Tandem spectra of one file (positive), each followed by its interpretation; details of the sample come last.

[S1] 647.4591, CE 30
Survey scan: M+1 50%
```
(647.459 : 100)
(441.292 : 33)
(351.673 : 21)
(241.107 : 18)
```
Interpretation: Tentatively Irgafos 168, CC(C)(C)c1ccc(OP(Oc2ccc(C(C)(C)C)cc2C(C)(C)C)Oc2ccc(C(C)(C)C)cc2C(C)(C)C)c(C(C)(C)C)c1 (C42H63O3P, [M+H]+). It comes off at 22.2 min.

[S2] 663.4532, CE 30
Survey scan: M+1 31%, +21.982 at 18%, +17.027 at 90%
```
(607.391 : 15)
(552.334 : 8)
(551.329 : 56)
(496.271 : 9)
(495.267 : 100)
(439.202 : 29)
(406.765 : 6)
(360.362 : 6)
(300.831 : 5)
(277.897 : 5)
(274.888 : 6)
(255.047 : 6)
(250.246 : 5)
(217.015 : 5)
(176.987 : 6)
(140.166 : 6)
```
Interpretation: [M+H]+ of C42H63O4P, probably Tris(2,4-di-tert-butylphenyl)phosphate, CC(C)(C)c1ccc(OP(=O)(Oc2ccc(C(C)(C)C)cc2C(C)(C)C)Oc2ccc(C(C)(C)C)cc2C(C)(C)C)c(C(C)(C)C)c1. Class: Organic phosphoric acids and derivatives. (p = 0.80). It comes off at 26.3 min.
Peak assignments: 607.391 C38H56O4P+ | 551.329 C34H48O4P+ | 439.202 C26H32O4P+
Structure candidates for C42H63O4P [M+H]+, most likely first: Tris(2,4-di-tert-butylphenyl)phosphate, CC(C)(C)c1ccc(OP(=O)(Oc2ccc(C(C)(C)C)cc2C(C)(C)C)Oc2ccc(C(C)(C)C)cc2C(C)(C)C)c(C(C)(C)C)c1: 80% | other: 20%

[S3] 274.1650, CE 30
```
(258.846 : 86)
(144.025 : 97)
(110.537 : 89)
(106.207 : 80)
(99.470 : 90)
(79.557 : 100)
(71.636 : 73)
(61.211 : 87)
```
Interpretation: Ion formula probably C13H24NO5+. A better scan would help confirm this. Some main peaks are unassigned, so the spectrum may be mixed. The spectrum may be mixed. It comes off at 26.5 min.

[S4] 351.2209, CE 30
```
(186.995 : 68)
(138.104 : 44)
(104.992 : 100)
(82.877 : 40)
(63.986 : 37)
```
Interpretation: The ion is C16H32NO7+. The selected precursor is its M+1 isotope peak. The spectrum may be mixed. It comes off at 26.5 min.

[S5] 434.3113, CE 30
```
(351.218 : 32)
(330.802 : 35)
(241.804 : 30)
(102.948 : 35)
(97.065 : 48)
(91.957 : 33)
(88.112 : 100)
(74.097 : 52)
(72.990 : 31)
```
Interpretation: Ion formula probably C22H44NO7+. (p = 0.53) The spectrum may be mixed. It comes off at 27.3 min.
Peak assignments: 97.065 C6H9O+ | 88.112 C5H14N+ | 74.097 C4H12N+

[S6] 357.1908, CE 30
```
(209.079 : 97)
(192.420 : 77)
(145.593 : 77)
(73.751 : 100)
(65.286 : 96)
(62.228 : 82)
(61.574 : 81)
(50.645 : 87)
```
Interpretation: Ion formula probably C18H29O7+. This ion alone may not settle the call. Some main peaks are unassigned, so the spectrum may be mixed. The spectrum may be mixed. It comes off at 27.4 min.

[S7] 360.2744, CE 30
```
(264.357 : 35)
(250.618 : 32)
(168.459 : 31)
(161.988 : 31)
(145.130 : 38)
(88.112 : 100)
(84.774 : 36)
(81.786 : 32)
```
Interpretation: Ion formula probably C19H38NO5+. Some main peaks are unassigned, so the spectrum may be mixed. The spectrum may be mixed. It comes off at 27.6 min.

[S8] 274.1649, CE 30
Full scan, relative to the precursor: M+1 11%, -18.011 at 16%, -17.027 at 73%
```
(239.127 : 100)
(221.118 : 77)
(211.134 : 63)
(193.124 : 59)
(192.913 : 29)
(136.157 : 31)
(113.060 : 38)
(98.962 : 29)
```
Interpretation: The ion is C13H24NO5+. A better scan would help confirm this. (p = 0.92). It comes off at 28.1 min.
Peak assignments: 239.127 C13H19O4+ | 221.118 C13H17O3+ | 113.060 C6H9O2+

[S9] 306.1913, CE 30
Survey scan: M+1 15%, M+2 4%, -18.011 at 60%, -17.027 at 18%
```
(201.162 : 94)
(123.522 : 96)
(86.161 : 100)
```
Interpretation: The ion is C14H28NO6+. A better scan would help confirm this. Some main peaks are unassigned, so the spectrum may be mixed. It comes off at 28.3 min.

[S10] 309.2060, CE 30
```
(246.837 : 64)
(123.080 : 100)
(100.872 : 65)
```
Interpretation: Ion formula probably C18H29O4+. The spectrum may be mixed. It comes off at 28.6 min.

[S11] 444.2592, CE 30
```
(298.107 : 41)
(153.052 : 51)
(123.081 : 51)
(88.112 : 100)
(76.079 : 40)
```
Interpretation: Ion formula probably C22H38NO8+. (p = 0.64) The spectrum may be mixed. It comes off at 28.6 min.
Peak assignments: 123.081 C8H11O+ | 88.112 C5H14N+

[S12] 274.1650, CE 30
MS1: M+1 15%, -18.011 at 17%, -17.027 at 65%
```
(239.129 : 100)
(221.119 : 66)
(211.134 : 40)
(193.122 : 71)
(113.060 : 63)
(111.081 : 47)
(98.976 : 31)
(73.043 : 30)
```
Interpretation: The ion is C13H24NO5+. A better scan would help confirm this. It comes off at 28.8 min.

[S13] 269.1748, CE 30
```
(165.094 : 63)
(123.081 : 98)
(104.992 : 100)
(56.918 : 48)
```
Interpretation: Ion formula probably C15H25O4+. This ion alone may not settle the call. Some main peaks are unassigned, so the spectrum may be mixed. The spectrum may be mixed. It comes off at 29.6 min.

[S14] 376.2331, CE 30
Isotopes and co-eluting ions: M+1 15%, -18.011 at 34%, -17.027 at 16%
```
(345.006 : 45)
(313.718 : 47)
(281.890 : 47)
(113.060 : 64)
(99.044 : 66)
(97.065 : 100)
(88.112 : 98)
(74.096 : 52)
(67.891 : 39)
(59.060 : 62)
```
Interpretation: Ion formula probably C18H34NO7+. (p = 0.67). It comes off at 30.0 min.
Peak assignments: 113.060 C6H9O2+ | 99.044 C5H7O2+ | 97.065 C6H9O+ | 88.112 C5H14N+ | 74.096 C4H12N+

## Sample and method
Instrument: Thermo Orbitrap ID-X Tribrid
Method: positive mode lipidomics, C18
Run type: pooled QC
Sample: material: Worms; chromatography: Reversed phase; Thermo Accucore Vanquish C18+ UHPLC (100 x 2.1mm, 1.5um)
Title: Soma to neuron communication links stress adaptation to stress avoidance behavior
